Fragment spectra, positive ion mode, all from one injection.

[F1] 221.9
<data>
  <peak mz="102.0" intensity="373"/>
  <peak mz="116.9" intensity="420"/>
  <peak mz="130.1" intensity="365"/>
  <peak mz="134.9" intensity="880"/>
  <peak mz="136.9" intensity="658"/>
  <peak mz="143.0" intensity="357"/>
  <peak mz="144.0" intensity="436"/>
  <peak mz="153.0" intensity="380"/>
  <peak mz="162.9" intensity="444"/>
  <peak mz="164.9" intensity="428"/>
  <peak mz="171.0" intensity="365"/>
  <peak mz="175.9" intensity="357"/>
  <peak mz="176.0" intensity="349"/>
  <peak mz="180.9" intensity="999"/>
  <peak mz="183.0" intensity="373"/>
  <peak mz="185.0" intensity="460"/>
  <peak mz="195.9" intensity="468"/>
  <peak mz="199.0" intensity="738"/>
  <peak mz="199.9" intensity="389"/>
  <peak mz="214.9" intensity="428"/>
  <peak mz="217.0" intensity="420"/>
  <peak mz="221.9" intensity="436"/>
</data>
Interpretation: Likely inorganic or metal-containing ion. (p = 0.65). It comes off at 1.7 min.

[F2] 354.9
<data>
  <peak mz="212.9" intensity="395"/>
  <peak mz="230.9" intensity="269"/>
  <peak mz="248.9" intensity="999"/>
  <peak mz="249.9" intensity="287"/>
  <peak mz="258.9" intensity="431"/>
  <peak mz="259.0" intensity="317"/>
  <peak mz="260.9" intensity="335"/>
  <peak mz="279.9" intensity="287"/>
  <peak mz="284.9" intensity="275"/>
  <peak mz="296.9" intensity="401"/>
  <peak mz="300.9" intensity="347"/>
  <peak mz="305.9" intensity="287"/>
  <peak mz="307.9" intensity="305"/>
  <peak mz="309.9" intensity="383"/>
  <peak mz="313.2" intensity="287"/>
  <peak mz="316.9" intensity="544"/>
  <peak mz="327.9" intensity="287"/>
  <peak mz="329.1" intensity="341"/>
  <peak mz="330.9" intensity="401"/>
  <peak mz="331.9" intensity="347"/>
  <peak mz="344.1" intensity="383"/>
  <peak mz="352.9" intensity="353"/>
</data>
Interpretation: Likely inorganic or metal-containing ion. (p = 0.65). It comes off at 1.7 min.

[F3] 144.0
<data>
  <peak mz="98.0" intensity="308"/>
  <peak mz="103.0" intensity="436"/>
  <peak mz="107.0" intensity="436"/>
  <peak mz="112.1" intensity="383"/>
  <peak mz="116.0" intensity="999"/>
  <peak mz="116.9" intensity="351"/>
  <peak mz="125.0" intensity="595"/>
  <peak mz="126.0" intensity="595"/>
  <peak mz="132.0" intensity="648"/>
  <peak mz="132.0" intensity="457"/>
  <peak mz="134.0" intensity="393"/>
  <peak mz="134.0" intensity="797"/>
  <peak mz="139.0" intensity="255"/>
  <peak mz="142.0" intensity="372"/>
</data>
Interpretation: Likely inorganic or metal-containing ion. (p = 0.65). It comes off at 1.8 min.

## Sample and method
Source given for the study: Montastraea annularis
Instrument: maXis
Method: maXis
Data set: M annularis microbial community isolates
